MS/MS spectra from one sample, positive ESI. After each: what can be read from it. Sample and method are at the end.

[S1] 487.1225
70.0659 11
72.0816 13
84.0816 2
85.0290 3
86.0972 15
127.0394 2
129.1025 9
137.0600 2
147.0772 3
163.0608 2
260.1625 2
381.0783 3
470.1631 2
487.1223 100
Small ions: 163.0608 C6H11O5+, 147.0772 C5H11N2O3+, 129.1025 C6H13N2O+, 127.0394 C6H7O3+, 86.0972 C5H12N+, 85.0290 C4H5O2+, 84.0816 C5H10N+, 72.0816 C4H10N+, 70.0659 C4H8N+. Commonly read as 86.0972 (leucine or isoleucine immonium), 70.0659 (proline immonium), though other structures fit. Elutes at 1.7 min.

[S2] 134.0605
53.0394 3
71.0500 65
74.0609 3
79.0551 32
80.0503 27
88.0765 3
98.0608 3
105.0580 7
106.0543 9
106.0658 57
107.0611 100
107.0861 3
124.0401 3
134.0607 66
Ion formula C8H8NO+; adduct and structure open. Elutes at 1.8 min.

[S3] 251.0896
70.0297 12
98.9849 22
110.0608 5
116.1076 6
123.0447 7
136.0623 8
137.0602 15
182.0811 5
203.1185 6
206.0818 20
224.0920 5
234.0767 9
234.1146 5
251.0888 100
Small ions: 136.0623 C5H6N5+, 123.0447 C7H7O2+, 116.1076 C6H14NO+, 110.0608 C6H8NO+. Commonly read as 136.0623 (protonated adenine), though other structures fit. Elutes at 1.8 min.

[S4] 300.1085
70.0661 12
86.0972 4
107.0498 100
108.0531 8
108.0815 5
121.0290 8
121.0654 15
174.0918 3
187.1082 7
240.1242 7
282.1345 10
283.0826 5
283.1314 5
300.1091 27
Ion formula probably C13H18NO7+. Elutes at 1.8 min.
Peak formulas, by exact mass: 300.1091 precursor; 283.0826 C13H15O7+ loss of NH3; 121.0654 C8H9O+; 121.0290 C7H5O2+; 108.0815 C7H10N+; 107.0498 C7H7O+; 70.0661 C4H8N+

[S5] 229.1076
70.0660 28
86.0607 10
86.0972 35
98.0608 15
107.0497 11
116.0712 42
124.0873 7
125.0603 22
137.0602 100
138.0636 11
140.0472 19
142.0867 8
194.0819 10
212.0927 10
Small ions: 125.0603 C7H9O2+, 124.0873 C6H10N3+, 107.0497 C7H7O+, 98.0608 C5H8NO+, 86.0972 C5H12N+, 86.0607 C4H8NO+, 70.0660 C4H8N+. Commonly read as 86.0972 (leucine or isoleucine immonium), 70.0660 (proline immonium), though other structures fit. Elutes at 1.8 min.

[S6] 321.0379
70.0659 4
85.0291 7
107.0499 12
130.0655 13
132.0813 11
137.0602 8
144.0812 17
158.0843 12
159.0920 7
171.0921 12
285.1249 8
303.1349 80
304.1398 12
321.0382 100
Ion formula probably C13H14KO7+. Another ion of the same compound would help confirm this. Elutes at 1.8 min.

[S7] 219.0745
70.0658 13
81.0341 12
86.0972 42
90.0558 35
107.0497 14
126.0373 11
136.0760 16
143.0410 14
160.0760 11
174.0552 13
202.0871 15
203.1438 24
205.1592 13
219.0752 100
Ion formula C9H12N2NaO3+; adduct and structure open. Another ion of the same compound would help confirm this. Elutes at 1.8 min.

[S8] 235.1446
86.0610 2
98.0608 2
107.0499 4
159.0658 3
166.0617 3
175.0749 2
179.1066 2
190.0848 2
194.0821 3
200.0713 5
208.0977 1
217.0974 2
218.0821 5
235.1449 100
Ion formula C13H19N2O2+; adduct and structure open. Another ion of the same compound would help confirm this. Elutes at 1.8 min.

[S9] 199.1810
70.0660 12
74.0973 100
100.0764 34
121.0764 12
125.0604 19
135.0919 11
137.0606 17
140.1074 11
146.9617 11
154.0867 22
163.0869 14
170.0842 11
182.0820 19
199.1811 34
Ion formula probably C11H23N2O+. Elutes at 1.8 min.
Chance of each structure for C11H22N2O [M+H]+: 3-cyclohexyl-1,1-diethylurea, CCN(CC)C(=O)NC1CCCCC1, p=0.32; something else, p=0.68
Peak formulas, by exact mass: 199.1811 precursor; 140.1074 C8H14NO+ loss of C3H9N; 100.0764 C5H10NO+ loss of C6H13N; 74.0973 C4H12N+; 70.0660 C4H8N+

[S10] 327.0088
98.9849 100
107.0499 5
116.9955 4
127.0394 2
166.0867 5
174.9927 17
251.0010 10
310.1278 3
Ion formula probably C9H19Cl3O4P+. Elutes at 1.8 min.

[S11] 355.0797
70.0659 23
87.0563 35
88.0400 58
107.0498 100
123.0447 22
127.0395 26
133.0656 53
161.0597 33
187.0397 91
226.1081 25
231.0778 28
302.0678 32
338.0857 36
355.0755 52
Small ions: 127.0395 C6H7O3+, 123.0447 C7H7O2+, 107.0498 C7H7O+, 88.0400 C3H6NO2+, 87.0563 C3H7N2O+, 70.0659 C4H8N+. Commonly read as 70.0659 (proline immonium), though other structures fit. Elutes at 1.8 min.

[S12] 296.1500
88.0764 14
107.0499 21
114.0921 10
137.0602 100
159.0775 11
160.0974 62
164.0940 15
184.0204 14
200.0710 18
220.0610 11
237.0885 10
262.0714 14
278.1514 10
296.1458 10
Candidate ion formulas, none certain: C15H22NO5+ 0.62. If C15H22NO5+: fragment formulas: 200.0710 C12H10NO2+, 160.0974 C7H14NO3+, 137.0602 C8H9O2+, 114.0921 C6H12NO+, 107.0499 C7H7O+, 88.0764 C4H10NO+. Elutes at 1.8 min.

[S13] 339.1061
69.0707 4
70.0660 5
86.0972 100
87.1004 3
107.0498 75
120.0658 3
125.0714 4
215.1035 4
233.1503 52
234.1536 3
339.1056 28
Small ions: 107.0498 C7H7O+, 86.0972 C5H12N+, 70.0660 C4H8N+. Commonly read as 86.0972 (leucine or isoleucine immonium), though other structures fit. Elutes at 1.8 min.

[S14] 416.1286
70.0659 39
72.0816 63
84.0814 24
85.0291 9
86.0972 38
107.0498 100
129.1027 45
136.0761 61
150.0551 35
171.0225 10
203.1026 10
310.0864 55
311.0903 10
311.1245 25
Small ions: 136.0761 C8H10NO+, 129.1027 C6H13N2O+, 107.0498 C7H7O+, 86.0972 C5H12N+, 85.0291 C4H5O2+, 84.0814 C5H10N+, 72.0816 C4H10N+, 70.0659 C4H8N+. Commonly read as 136.0761 (tyrosine immonium), 86.0972 (leucine or isoleucine immonium), 84.0814 (lysine or pipecolate immonium), though other structures fit. Elutes at 1.8 min.

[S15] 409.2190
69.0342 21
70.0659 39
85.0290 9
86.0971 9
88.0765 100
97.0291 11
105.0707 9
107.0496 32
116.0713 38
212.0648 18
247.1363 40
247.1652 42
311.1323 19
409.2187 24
Small ions: 116.0713 C5H10NO2+, 107.0496 C7H7O+, 105.0707 C8H9+, 97.0291 C5H5O2+, 88.0765 C4H10NO+, 86.0971 C5H12N+, 85.0290 C4H5O2+, 70.0659 C4H8N+, 69.0342 C4H5O+. Commonly read as 70.0659 (proline immonium), though other structures fit. Elutes at 1.8 min.

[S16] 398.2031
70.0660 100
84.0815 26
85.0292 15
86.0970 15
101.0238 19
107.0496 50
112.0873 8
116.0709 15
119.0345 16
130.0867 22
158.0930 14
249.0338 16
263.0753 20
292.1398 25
Candidate ion formulas, none certain: C16H32NO10+ 0.56. If C16H32NO10+: fragment formulas: 292.1398 C12H22NO7+, 119.0345 C4H7O4+, 107.0496 C7H7O+, 101.0238 C4H5O3+, 85.0292 C4H5O2+. Elutes at 1.8 min.

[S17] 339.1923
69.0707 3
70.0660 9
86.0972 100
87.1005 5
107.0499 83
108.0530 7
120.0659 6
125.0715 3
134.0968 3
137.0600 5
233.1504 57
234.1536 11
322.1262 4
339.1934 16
Candidate ion formulas, none certain: C17H27N2O5+ 0.61. Top candidate: [M+H]+ of C17H26N2O5. If C17H27N2O5+: assigned ions: 233.1504 C10H21N2O4+, 137.0600 C8H9O2+, 120.0659 C4H10NO3+, 107.0499 C7H7O+, 86.0972 C5H12N+, 70.0660 C4H8N+. Elutes at 1.8 min.

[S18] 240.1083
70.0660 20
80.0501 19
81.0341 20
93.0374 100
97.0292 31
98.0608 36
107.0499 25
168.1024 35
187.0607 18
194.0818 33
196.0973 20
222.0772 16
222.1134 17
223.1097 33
Small ions: 70.0660 C4H8N+. Commonly read as 70.0660 (proline immonium), though other structures fit. Elutes at 1.8 min.

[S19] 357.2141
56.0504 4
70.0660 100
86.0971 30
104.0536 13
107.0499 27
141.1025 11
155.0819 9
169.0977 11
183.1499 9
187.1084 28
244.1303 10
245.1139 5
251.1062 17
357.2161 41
Likely formula C16H28N4O5 ([M+H]+, ion C16H29N4O5+). Elutes at 1.8 min.
Peak formulas, by exact mass: 357.2161 precursor; 245.1139 C10H17N2O5+; 244.1303 C10H18N3O4+; 187.1084 C8H15N2O3+; 183.1499 C10H19N2O+; 169.0977 C8H13N2O2+; 155.0819 C7H11N2O2+; 141.1025 C7H13N2O+; 107.0499 C7H7O+; 86.0971 C5H12N+; 70.0660 C4H8N+

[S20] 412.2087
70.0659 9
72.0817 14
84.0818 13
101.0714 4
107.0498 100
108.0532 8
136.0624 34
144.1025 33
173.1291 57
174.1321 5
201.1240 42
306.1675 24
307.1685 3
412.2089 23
Ion formula probably C19H30N3O7+. Another ion of the same compound would help confirm this. Elutes at 1.8 min.
Peak formulas, by exact mass: 412.2089 precursor; 306.1675 C12H24N3O6+; 201.1240 C9H17N2O3+; 173.1291 C8H17N2O2+; 144.1025 C7H14NO2+; 107.0498 C7H7O+; 84.0818 C5H10N+; 72.0817 C4H10N+; 70.0659 C4H8N+

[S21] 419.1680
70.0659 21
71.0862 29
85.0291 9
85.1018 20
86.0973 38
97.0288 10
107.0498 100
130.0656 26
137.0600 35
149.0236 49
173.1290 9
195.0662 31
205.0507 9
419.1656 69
Small ions: 173.1290 C8H17N2O2+, 130.0656 C9H8N+, 107.0498 C7H7O+, 97.0288 C5H5O2+, 86.0973 C5H12N+, 85.1018 C6H13+, 85.0291 C4H5O2+, 71.0862 C5H11+, 70.0659 C4H8N+. Commonly read as 130.0656 (indole methylene), 86.0973 (leucine or isoleucine immonium), 70.0659 (proline immonium), though other structures fit. Elutes at 1.8 min.

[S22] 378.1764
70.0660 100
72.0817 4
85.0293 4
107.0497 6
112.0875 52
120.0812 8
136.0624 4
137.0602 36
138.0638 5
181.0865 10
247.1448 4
Ion formula probably C16H28NO9+. Elutes at 1.9 min.
Peak formulas, by exact mass: 181.0865 C10H13O3+; 137.0602 C8H9O2+; 107.0497 C7H7O+

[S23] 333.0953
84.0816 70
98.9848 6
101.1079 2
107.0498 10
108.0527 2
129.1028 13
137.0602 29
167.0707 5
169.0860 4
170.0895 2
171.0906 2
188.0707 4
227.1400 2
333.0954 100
Small ions: 129.1028 C6H13N2O+, 107.0498 C7H7O+, 84.0816 C5H10N+. Commonly read as 84.0816 (lysine or pipecolate immonium), though other structures fit. Elutes at 1.9 min.

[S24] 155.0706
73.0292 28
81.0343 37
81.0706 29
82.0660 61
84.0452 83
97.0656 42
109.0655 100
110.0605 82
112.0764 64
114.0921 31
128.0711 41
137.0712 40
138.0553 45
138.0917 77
Losses from the precursor: CH2O2 to 109.0655, C2H2O3 to 81.0706. Small ions: 110.0605 C6H8NO+, 109.0655 C7H9O+, 97.0656 C6H9O+, 84.0452 C4H6NO+, 82.0660 C5H8N+, 81.0706 C6H9+, 81.0343 C5H5O+, 73.0292 C3H5O2+. Commonly read as 84.0452 (glutamate or glutamine fragment), though other structures fit. Elutes at 1.9 min.

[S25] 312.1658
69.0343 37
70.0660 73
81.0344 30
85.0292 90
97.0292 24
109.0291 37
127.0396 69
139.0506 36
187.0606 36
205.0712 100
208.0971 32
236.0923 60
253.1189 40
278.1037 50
Ion formula C12H26NO8+; adduct and structure open. Elutes at 1.9 min.
Peak formulas, by exact mass: 208.0971 C11H14NO3+; 127.0396 C6H7O3+; 109.0291 C6H5O2+; 97.0292 C5H5O2+; 85.0292 C4H5O2+; 81.0344 C5H5O+; 69.0343 C4H5O+

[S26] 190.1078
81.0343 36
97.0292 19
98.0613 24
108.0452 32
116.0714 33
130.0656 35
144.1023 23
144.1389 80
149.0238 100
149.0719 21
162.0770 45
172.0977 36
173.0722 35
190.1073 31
Ion formula C8H16NO4+; adduct and structure open. Elutes at 1.9 min.

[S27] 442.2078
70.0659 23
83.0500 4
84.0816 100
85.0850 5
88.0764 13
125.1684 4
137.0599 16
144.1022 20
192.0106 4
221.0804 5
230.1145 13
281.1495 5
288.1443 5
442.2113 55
Small ions: 144.1022 C7H14NO2+, 88.0764 C4H10NO+, 84.0816 C5H10N+, 70.0659 C4H8N+. Commonly read as 84.0816 (lysine or pipecolate immonium), 70.0659 (proline immonium), though other structures fit. Elutes at 1.9 min.

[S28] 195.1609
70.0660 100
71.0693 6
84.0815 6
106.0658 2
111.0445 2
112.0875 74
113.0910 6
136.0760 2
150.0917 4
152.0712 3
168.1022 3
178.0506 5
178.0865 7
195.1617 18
Ion formula probably C10H19N4+. Elutes at 1.9 min.
Peak formulas, by exact mass: 195.1617 precursor; 112.0875 C5H10N3+ loss of C5H9N; 84.0815 C5H10N+; 70.0660 C4H8N+

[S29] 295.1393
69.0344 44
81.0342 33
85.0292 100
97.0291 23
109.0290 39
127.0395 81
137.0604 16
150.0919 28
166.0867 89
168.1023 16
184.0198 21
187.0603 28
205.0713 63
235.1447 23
Small ions: 150.0919 C9H12NO+, 85.0292 C4H5O2+, 81.0342 C5H5O+, 69.0344 C4H5O+. Elutes at 1.9 min.

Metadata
Organism or sample type: Cyrtopodium glutiniferum
Instrument: Q Exactive Plus
Preparation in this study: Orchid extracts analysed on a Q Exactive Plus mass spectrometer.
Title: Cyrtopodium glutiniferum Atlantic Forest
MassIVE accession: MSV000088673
